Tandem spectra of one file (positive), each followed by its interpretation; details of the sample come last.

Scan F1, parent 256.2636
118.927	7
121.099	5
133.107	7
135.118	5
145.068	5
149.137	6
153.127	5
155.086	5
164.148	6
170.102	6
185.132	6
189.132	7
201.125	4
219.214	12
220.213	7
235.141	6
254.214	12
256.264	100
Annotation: Best ion formula, uncertain: C16H34NO+. A better scan would help confirm this. tR 538 s.

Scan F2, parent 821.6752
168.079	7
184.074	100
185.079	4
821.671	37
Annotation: Best ion formula, uncertain: C45H94N2O8P+. tR 541 s.

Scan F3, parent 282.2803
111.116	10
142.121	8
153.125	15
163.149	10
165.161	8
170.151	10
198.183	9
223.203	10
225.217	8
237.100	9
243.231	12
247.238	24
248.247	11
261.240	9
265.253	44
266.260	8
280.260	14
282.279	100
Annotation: Likely the lipid FA 18:1 amide (C18H35NO, [M+H]+). tR 549 s.

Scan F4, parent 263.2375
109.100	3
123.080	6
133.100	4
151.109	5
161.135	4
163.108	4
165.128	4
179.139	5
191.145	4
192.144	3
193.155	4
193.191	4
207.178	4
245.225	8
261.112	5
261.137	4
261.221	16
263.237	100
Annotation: Best ion formula, uncertain: C18H31O+. tR 550 s.

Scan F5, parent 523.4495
273.219	100
274.223	19
291.228	10	C17H32NaO2+
Annotation: Best ion formula, uncertain: C34H60NaO2+. tR 557 s.

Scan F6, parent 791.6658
98.985	8	H4O4P+
143.835	7
168.077	9	C5H15NO3P+
184.074	100
185.074	6
207.109	5
219.158	7	C11H23O4+
281.206	7
379.278	8
427.239	4
464.281	7
605.597	6	C39H77N2O2+
610.517	5	C33H73NO6P+
700.486	5
774.575	8
778.586	6
788.540	6
791.660	30	precursor
Annotation: A weak lead: PC O-36:1, C44H88NO7P, [M+NH4]+. tR 561 s.

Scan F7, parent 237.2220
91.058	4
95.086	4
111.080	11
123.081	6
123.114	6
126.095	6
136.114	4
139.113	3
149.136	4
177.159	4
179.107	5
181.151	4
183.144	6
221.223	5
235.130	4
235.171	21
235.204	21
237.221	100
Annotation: Best ion formula, uncertain: C16H29O+. tR 567 s.

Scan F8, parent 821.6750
125.001	5	C2H6O4P+
184.074	100
185.077	8
821.674	39	precursor
Annotation: Best ion formula, uncertain: C45H94N2O8P+. tR 573 s.

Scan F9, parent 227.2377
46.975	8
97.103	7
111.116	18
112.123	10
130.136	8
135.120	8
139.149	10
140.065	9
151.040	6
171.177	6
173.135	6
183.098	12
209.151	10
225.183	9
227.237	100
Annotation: Best ion formula, uncertain: C15H31O+. A better scan would help confirm this. tR 579 s.

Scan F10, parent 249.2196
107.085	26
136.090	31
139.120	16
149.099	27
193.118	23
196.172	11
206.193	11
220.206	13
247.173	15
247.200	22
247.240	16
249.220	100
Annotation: Best ion formula, uncertain: C15H30NaO+. Another ion of the same compound would help confirm this. Much of the strong signal is not assigned to this ion. tR 583 s.

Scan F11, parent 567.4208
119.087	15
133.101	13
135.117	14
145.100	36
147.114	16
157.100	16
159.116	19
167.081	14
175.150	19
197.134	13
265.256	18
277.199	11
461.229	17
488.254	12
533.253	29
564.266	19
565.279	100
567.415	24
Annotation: Best ion formula, uncertain: C40H55O2+. A better scan would help confirm this. Much of the strong signal is not assigned to this ion. tR 586 s.

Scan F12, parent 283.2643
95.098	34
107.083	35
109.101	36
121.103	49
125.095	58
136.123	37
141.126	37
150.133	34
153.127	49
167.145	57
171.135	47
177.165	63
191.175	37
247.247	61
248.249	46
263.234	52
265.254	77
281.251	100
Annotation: The ion is C18H35O2+. tR 587 s.

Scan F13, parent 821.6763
125.000	6	C2H6O4P+
184.073	100	C5H15NO4P+
185.077	10
819.586	4
821.673	38	precursor
Annotation: Best ion formula, uncertain: C45H94N2O8P+. tR 602 s.

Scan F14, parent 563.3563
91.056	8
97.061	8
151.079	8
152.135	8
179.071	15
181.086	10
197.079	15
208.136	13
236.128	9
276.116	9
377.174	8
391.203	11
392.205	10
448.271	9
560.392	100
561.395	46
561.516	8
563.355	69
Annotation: Best ion formula, uncertain: C30H52NaO8+. A better scan would help confirm this. Much of the strong signal is not assigned to this ion. tR 617 s.

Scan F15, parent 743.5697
105.067	5	C3H9N2O2+
124.998	7
136.829	6
184.075	100
185.077	7
273.187	8	C18H25O2+
275.179	6
277.115	6
333.163	8
336.241	5
349.171	5
361.281	7
477.328	7
715.440	5
739.542	8
740.556	6
741.502	6
743.566	36	precursor
Annotation: A weak lead: SM 36:3;O3, C41H79N2O7P, [M+H]+. tR 619 s.

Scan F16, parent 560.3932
163.112	5	C11H15O+
190.124	10	C12H16NO+
208.136	7
216.100	4
236.130	13	C13H18NO3+
239.097	4
254.140	5	C13H20NO4+
305.171	5	C16H26NaO4+
336.148	5
388.247	17	C21H35NNaO4+
389.250	4
419.688	3
448.268	8	C23H39NNaO6+
500.373	9
501.372	8
558.371	11
558.509	3
560.391	100	precursor
Annotation: Likely formula C31H55NO6 ([M+Na]+, ion C31H55NNaO6+). A better scan would help confirm this. tR 622 s.

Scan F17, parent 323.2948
99.048	7
107.088	6
155.108	19	C9H15O2+
183.138	48	C11H19O2+
184.138	12
185.148	4
193.161	5
221.201	7
249.260	5	C18H33+
263.237	7	C18H31O+
305.280	8
321.173	5
321.277	5
321.320	12
323.296	100	precursor
Annotation: Likely formula C21H38O2 ([M+H]+, ion C21H39O2+). tR 635 s.
Ranked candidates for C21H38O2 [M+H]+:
  3-Hexadecyl-5-methylfuran-2(5H)-one, CCCCCCCCCCCCCCCCC1=CC(C)OC1=O 11%
  decyl undec-10-ynoate, C#CCCCCCCCCC(=O)OCCCCCCCCCC 9%
  other 80%

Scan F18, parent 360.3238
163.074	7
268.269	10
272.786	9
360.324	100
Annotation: The ion is C22H43NNaO+. Another ion of the same compound would help confirm this. tR 637 s.

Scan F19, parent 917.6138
219.172	19	C15H23O+
415.175	100	C23H27O7+
416.179	33
471.238	82	C27H35O7+
472.241	30
527.300	87	C31H43O7+
528.305	19
563.227	25	C32H35O9+
583.365	16	C35H51O7+
619.289	28	C36H43O9+
637.301	15	C36H45O10+
693.364	46	C40H53O10+
694.367	27
731.411	23	C44H59O9+
749.426	91	C44H61O10+
750.429	48
751.425	21
805.485	23	C48H69O10+
Annotation: [M+H]+ of C56H84O10; best candidate, uncertain: CC(C)(C)c1cc(CCC(=O)OCC(CO)(COC(=O)CCc2cc(C(C)(C)C)c(O)c(C(C)(C)C)c2)COC(=O)CCc2cc(C(C)(C)C)c(O)c(C(C)(C)C)c2)cc(C(C)(C)C)c1O. tR 648 s.
Ranked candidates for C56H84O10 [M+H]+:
  CC(C)(C)c1cc(CCC(=O)OCC(CO)(COC(=O)CCc2cc(C(C)(C)C)c(O)c(C(C)(C)C)c2)COC(=O)CCc2cc(C(C)(C)C)c(O)c(C(C)(C)C)c2)cc(C(C)(C)C)c1O 66%
  other 34%

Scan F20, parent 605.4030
151.075	4	C9H11O2+
179.070	8
197.084	6
207.063	8
225.076	8
381.150	3	C17H26NaO8+
382.162	4
433.251	5	C23H38NaO6+
448.718	4
493.277	19	C25H42NaO8+
493.394	3	C30H53O5+
494.275	5
521.416	3
585.477	4
602.491	3
602.535	3
603.450	4
605.402	100	precursor
Annotation: Likely formula C33H58O8 ([M+Na]+, ion C33H58NaO8+). A better scan would help confirm this. tR 652 s.

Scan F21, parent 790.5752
125.002	8
184.074	100
185.080	7
281.727	6
301.142	9
335.255	11	C21H35O3+
346.159	12
460.139	6
483.140	7
492.355	6	C29H51NO3P+
519.369	8
728.528	8
787.431	8
787.533	21
787.652	6
788.545	11
789.062	6
790.569	33	precursor
Annotation: Likely the lipid PC O-38:7 (C46H80NO7P, [M+H]+). tR 665 s.

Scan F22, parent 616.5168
222.219	23	C15H28N+
238.214	23	C15H28NO+
256.226	16	C15H30NO2+
266.211	14	C16H28NO2+
284.221	45	C16H30NO3+
285.222	15
302.233	38	C16H32NO4+
314.308	16	C19H40NO2+
320.242	17	C16H34NO5+
321.239	11	C20H33O3+
356.315	17	C21H42NO3+
580.497	32	C35H66NO5+
581.494	18
598.506	100	C35H68NO6+
599.512	61
614.475	11
614.589	15
616.515	79	precursor
Annotation: Best ion formula, uncertain: C35H70NO7+. tR 677 s.

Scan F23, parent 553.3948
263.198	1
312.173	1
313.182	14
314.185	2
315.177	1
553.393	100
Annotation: Tentatively CCCCCCCCCCCCOC(=O)CCSCCC(=O)OCCCCCCC(O)CCCCC or a related isomer (C30H58O5S, [M+Na]+). Another ion of the same compound would help confirm this. tR 690 s.

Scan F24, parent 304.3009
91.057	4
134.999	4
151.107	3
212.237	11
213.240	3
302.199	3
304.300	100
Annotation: Best ion formula, uncertain: C21H38N+. A better scan would help confirm this. tR 703 s.

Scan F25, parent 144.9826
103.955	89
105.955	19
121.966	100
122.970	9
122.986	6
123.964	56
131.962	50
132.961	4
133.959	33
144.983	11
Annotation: Reads as inorganic or metal-containing ion. tR 747 s.

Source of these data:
Source: Cyanobacteria
Acquired on: maXis
Preparation in this study: Crude extracts of field-collected cyanobacteria analysed by LC-MS/MS on a Bruker maXis instrument.
Material: field-collected marine cyanobacteria crude extract
Method: maXis LC-MS/MS
Dataset: Marine Cyanobacteria of Panamanian and Red Sea Origin
Keywords: cyanobacteria
Repository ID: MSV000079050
